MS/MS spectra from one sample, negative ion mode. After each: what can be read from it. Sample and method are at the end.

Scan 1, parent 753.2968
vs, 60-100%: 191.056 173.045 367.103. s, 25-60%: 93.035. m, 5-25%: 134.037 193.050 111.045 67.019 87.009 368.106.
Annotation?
Ion formula probably C36H49O17-. Confidence 0.57. CE 27.5.
Peak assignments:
- 67.019 C4H3O-
- 87.009 C3H3O3-
- 93.035 C6H5O-
- 111.045 C6H7O2-
- 134.037 C8H6O2-•
- 173.045 C7H9O5-
- 191.056 C7H11O6-
- 193.050 C10H9O4-
- 367.103 C17H19O9-

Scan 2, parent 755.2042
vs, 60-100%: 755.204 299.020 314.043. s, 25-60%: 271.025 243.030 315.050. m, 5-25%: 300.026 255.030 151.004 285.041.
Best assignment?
[M-H]- of C33H40O20; a weak lead is COc1cc(-c2oc3cc(O)cc(O)c3c(=O)c2OC2OC(COC3OC(C)C(O)C(O)C3O)C(O)C(O)C2OC2OCC(O)(CO)C2O)ccc1O or something close to it. Class: Flavonoids. Confidence 0.53. CE 27.5.
Structure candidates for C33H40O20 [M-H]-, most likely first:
- COc1cc(-c2oc3cc(O)cc(O)c3c(=O)c2OC2OC(COC3OC(C)C(O)C(O)C3O)C(O)C(O)C2OC2OCC(O)(CO)C2O)ccc1O 0.29
- COc1cc(-c2oc3cc(O)cc(O)c3c(=O)c2OC2OC(COC3OCC(O)C(O)C3O)C(O)C(O)C2OC2OC(C)C(O)C(O)C2O)ccc1O 0.11
- COc1cc(-c2oc3cc(O)cc(O)c3c(=O)c2OC2OC(COC3OC(C)C(O)C(O)C3O)C(O)C(O)C2OC2OCC(O)C(O)C2O)ccc1O 0.06
- other 0.54
Peak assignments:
- 243.030 C13H7O5-
- 285.041 C15H9O6-
- 314.043 C16H10O7-•
- 315.050 C16H11O7-
- 755.204 C33H39O20- (precursor)

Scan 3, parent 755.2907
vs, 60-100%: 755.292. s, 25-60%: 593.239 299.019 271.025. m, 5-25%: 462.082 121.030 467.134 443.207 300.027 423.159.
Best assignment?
Precursor loses C6H10O5 to 593.239. No formula scored well. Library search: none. CE 27.5.

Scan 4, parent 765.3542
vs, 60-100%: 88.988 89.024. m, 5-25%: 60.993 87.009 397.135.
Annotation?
Small ions: 89.024 C3H5O3-, 87.009 C3H3O3-. No formula scored well. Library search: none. CE 27.5.

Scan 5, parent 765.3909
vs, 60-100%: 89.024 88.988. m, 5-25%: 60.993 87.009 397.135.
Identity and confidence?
Small ions: 89.024 C3H5O3-, 87.009 C3H3O3-. No formula scored well. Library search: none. CE 27.5.

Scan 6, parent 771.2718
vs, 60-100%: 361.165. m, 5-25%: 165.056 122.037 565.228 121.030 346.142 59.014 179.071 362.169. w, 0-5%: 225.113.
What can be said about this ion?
Ion formula probably C35H47O19-. Confidence 0.83. CE 27.5.
Peak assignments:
- 59.014 C2H3O2-
- 121.030 C7H5O2-
- 165.056 C9H9O3-
- 179.071 C10H11O3-
- 225.113 C12H17O4-
- 361.165 C20H25O6-
- 565.228 C28H37O12-

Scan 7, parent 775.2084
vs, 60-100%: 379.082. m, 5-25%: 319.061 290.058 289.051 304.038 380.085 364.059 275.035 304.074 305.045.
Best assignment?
Ion C36H39O19-, likely [M+HCOO]- of C35H38O17; structure open. Class: Lignan glycosides. Confidence 0.85. CE 27.5.
Peak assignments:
- 290.058 C18H10O4-•
- 319.061 C19H11O5-
- 379.082 C21H15O7-

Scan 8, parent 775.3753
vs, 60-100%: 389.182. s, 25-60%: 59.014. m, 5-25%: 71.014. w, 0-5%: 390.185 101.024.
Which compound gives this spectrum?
Small ions: 71.014 C3H3O2-, 59.014 C2H3O2-. No formula scored well. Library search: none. CE 27.5.

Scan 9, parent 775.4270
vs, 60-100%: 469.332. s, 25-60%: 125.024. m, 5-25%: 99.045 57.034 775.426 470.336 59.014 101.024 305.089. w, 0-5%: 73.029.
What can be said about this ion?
Ion C42H63O13-, likely [M-H]- of C42H64O13; structure open. Confidence 0.83. CE 27.5.
Peak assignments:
- 57.034 C3H5O-
- 59.014 C2H3O2-
- 73.029 C3H5O2-
- 99.045 C5H7O2-
- 101.024 C4H5O3-
- 125.024 C6H5O3-
- 305.089 C12H17O9-
- 469.332 C30H45O4-
- 775.426 C42H63O13- (precursor)

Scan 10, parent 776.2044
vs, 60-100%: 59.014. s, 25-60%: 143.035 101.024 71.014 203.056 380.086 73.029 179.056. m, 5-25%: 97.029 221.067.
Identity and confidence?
Small ions: 143.035 C6H7O4-, 101.024 C4H5O3-, 97.029 C5H5O2-, 73.029 C3H5O2-, 71.014 C3H3O2-, 59.014 C2H3O2-. No formula scored well. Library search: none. CE 27.5.

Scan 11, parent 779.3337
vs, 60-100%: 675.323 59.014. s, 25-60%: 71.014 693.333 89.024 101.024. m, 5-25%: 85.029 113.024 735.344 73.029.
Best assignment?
Ion C35H55O19-, likely [M-H]- of C35H56O19; structure open. Confidence 0.76. CE 27.5.
Peak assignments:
- 59.014 C2H3O2-
- 71.014 C3H3O2-
- 73.029 C3H5O2-
- 85.029 C4H5O2-
- 89.024 C3H5O3-
- 101.024 C4H5O3-
- 113.024 C5H5O3-
- 675.323 C32H51O15-
- 693.333 C32H53O16- (loss of C3H2O3)
- 735.344 C34H55O17- (loss of CO2)

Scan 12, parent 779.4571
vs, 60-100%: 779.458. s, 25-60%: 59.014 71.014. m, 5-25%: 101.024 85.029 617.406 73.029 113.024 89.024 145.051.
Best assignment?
[M-H]- of C42H68O13; a weak lead is CC1(C)CCC2(C)C(O)CC3(C)C(=CCC4C5(C)CCC(OC6OC(C(=O)O)C(O)C(O)C6OC6OC(CO)C(O)C(O)C6O)C(C)(C)C5CCC43C)C2C1 or something close to it. Class: Prenol lipids. Confidence 0.52. CE 27.5.
Structure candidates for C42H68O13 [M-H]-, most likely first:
- Azukisaponin I, CC1(C)CC(O)C2(C)CCC3(C)C(=CCC4C5(C)CCC(OC6OC(C(=O)O)C(O)C(O)C6OC6OC(CO)C(O)C(O)C6O)C(C)(C)C5CCC43C)C2C1 0.14
- CC1(C)CCC2(C)C(O)CC3(C)C(=CCC4C5(C)CCC(OC6OC(C(=O)O)C(O)C(O)C6OC6OC(CO)C(O)C(O)C6O)C(C)(C)C5CCC43C)C2C1 0.07
- other 0.79
Peak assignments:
- 59.014 C2H3O2-
- 71.014 C3H3O2-
- 73.029 C3H5O2-
- 85.029 C4H5O2-
- 89.024 C3H5O3-
- 101.024 C4H5O3-
- 113.024 C5H5O3-
- 145.051 C6H9O4-
- 617.406 C36H57O8-
- 779.458 C42H67O13- (precursor)

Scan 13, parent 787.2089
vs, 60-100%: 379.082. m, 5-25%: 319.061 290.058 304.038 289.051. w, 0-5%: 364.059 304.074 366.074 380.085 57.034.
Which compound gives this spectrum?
Ion formula probably C37H39O19-. Class: Lignan glycosides. Confidence 0.83. CE 27.5.
Peak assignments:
- 57.034 C3H5O-
- 319.061 C19H11O5-
- 379.082 C21H15O7-

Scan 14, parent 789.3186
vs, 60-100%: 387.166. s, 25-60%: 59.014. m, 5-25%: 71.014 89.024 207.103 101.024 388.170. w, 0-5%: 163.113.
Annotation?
Ion formula probably C36H53O19-. Confidence 0.57. CE 27.5.
Peak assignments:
- 59.014 C2H3O2-
- 71.014 C3H3O2-
- 89.024 C3H5O3-
- 101.024 C4H5O3-
- 163.113 C11H15O-
- 207.103 C12H15O3-
- 387.166 C18H27O9-

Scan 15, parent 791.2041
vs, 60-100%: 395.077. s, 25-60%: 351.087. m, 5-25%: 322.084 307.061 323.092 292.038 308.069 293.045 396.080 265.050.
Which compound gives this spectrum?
Ion C36H39O20-, likely [M-H]- of C36H40O20; structure open. Confidence 0.84. CE 27.5.
Peak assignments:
- 265.050 C16H9O4-
- 293.045 C17H9O5-
- 307.061 C18H11O5-
- 308.069 C18H12O5-•
- 322.084 C19H14O5-•
- 323.092 C19H15O5-
- 351.087 C20H15O6-
- 395.077 C21H15O8-

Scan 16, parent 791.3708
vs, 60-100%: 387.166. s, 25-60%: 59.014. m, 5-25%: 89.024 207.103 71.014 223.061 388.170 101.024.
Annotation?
Small ions: 101.024 C4H5O3-, 89.024 C3H5O3-, 71.014 C3H3O2-, 59.014 C2H3O2-. No formula scored well. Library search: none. CE 27.5.

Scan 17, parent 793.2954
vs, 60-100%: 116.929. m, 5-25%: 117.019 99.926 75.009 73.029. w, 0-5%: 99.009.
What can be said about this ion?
Small ions: 117.019 C4H5O4-, 75.009 C2H3O3-, 73.029 C3H5O2-. No formula scored well. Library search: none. CE 27.5.

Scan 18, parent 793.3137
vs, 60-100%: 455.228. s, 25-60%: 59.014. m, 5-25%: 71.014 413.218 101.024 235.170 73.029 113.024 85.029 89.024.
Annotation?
Small ions: 113.024 C5H5O3-, 101.024 C4H5O3-, 89.024 C3H5O3-, 85.029 C4H5O2-, 73.029 C3H5O2-, 71.014 C3H3O2-, 59.014 C2H3O2-. No formula scored well. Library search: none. CE 27.5.

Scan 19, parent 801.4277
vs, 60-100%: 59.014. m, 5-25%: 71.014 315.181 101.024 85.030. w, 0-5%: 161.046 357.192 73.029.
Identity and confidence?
Ion formula probably C40H65O16-. Confidence 0.58. CE 27.5.
Peak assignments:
- 59.014 C2H3O2-
- 71.014 C3H3O2-
- 73.029 C3H5O2-
- 85.030 C4H5O2-
- 101.024 C4H5O3-
- 161.046 C6H9O5-
- 315.181 C16H27O6-
- 357.192 C18H29O7-

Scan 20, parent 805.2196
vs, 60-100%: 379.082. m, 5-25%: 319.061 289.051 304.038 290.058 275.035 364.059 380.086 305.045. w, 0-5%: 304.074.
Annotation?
Ion C37H41O20-, likely [M-H]- of C37H42O20; structure open. Class: Lignan glycosides. Confidence 0.75. CE 27.5.
Peak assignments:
- 290.058 C18H10O4-•
- 319.061 C19H11O5-
- 379.082 C21H15O7-

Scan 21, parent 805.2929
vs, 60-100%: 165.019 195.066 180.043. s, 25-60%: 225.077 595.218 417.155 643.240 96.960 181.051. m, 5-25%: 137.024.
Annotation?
[M-H]- of C39H50O18; a weak lead is COc1cc(C(O)C(CO)Oc2c(OC)cc(C3OCC4C(c5cc(OC)c(OC6OC(CO)C(O)C(O)C6O)c(OC)c5)OCC34)cc2OC)cc(OC)c1O or something close to it. Class: Lignan glycosides. Confidence 0.52. CE 27.5.
Peak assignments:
- 137.024 C7H5O3-
- 165.019 C8H5O4-
- 180.043 C9H8O4-•
- 181.051 C9H9O4-
- 195.066 C10H11O4-
- 225.077 C11H13O5-
- 417.155 C22H25O8-
- 595.218 C32H35O11-
- 643.240 C33H39O13-

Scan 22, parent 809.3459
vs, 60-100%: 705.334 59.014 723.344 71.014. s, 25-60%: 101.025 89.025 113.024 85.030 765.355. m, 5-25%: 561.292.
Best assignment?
Ion C36H57O20-, likely [M-H]- of C36H58O20; structure open. Class: Prenol lipids. Confidence 0.87. CE 27.5.
Peak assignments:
- 59.014 C2H3O2-
- 71.014 C3H3O2-
- 85.030 C4H5O2-
- 89.025 C3H5O3-
- 101.025 C4H5O3-
- 113.024 C5H5O3-
- 561.292 C27H45O12-
- 705.334 C33H53O16-
- 723.344 C33H55O17- (loss of C3H2O3)
- 765.355 C35H57O18- (loss of CO2)

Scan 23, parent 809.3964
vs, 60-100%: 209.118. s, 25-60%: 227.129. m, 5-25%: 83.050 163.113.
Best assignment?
Small ions: 163.113 C11H15O-, 83.050 C5H7O-. No formula scored well. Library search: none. CE 27.5.

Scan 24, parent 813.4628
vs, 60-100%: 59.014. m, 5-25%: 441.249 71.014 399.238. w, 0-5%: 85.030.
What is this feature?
Small ions: 71.014 C3H3O2-, 59.014 C2H3O2-. No formula scored well. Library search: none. CE 27.5.

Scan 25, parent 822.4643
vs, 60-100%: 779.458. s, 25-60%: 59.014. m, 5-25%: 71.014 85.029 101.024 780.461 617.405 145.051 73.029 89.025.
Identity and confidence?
Ion formula probably C43H68NO14-. Confidence 0.65. CE 27.5.
Peak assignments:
- 59.014 C2H3O2-
- 71.014 C3H3O2-
- 73.029 C3H5O2-
- 85.029 C4H5O2-
- 89.025 C3H5O3-
- 101.024 C4H5O3-
- 145.051 C6H9O4-
- 617.405 C36H57O8-
- 779.458 C42H67O13- (loss of HNCO)

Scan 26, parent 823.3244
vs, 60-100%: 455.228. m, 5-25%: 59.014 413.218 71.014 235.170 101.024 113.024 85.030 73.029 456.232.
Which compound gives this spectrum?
Small ions: 113.024 C5H5O3-, 101.024 C4H5O3-, 85.030 C4H5O2-, 73.029 C3H5O2-, 71.014 C3H3O2-, 59.014 C2H3O2-. No formula scored well. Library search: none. CE 27.5.

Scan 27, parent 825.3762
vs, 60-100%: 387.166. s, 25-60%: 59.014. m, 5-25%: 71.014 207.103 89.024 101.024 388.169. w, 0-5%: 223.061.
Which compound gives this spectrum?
Small ions: 101.024 C4H5O3-, 89.024 C3H5O3-, 71.014 C3H3O2-, 59.014 C2H3O2-. No formula scored well. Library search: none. CE 27.5.

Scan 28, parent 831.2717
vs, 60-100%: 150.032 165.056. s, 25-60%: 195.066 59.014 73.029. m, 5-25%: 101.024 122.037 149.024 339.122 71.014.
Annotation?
Small ions: 149.024 C8H5O3-, 101.024 C4H5O3-, 73.029 C3H5O2-, 71.014 C3H3O2-, 59.014 C2H3O2-. No formula scored well. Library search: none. CE 27.5.

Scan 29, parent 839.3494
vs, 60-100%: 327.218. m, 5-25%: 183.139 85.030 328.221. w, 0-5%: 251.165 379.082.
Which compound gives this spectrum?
Ion formula probably C44H55O16-. Confidence 0.73. CE 27.5.
Peak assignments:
- 85.030 C4H5O2-
- 183.139 C11H19O2-
- 251.165 C15H23O3-
- 327.218 C18H31O5-
- 379.082 C21H15O7-

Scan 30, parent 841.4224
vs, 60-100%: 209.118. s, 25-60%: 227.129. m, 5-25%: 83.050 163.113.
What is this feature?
Small ions: 163.113 C11H15O-, 83.050 C5H7O-. No formula scored well. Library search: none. CE 27.5.

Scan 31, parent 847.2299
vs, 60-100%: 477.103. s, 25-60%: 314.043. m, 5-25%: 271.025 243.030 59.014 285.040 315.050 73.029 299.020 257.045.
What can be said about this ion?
Ion C39H43O21-, likely [M-H]- of C39H44O21; structure open. Confidence 0.78. CE 27.5.
Peak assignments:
- 59.014 C2H3O2-
- 73.029 C3H5O2-
- 243.030 C13H7O5-
- 285.040 C15H9O6-
- 314.043 C16H10O7-•
- 477.103 C22H21O12-

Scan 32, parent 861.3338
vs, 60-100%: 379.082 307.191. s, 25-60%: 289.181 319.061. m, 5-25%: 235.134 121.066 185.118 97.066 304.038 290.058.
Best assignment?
Small ions: 121.066 C8H9O-, 97.066 C6H9O-. No formula scored well. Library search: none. CE 27.5.

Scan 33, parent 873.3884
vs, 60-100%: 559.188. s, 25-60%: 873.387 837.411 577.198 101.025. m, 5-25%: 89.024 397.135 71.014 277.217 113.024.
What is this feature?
Small ions: 113.024 C5H5O3-, 101.025 C4H5O3-, 89.024 C3H5O3-, 71.014 C3H3O2-. No formula scored well. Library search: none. CE 27.5.

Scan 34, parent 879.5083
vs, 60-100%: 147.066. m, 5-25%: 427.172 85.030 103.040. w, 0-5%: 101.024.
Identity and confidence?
Small ions: 147.066 C6H11O4-, 103.040 C4H7O3-, 85.030 C4H5O2-. No formula scored well. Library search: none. CE 27.5.

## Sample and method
Species named by the depositors: Rostellularia procumbens
Mass spectrometer: Q Exactive
Dataset: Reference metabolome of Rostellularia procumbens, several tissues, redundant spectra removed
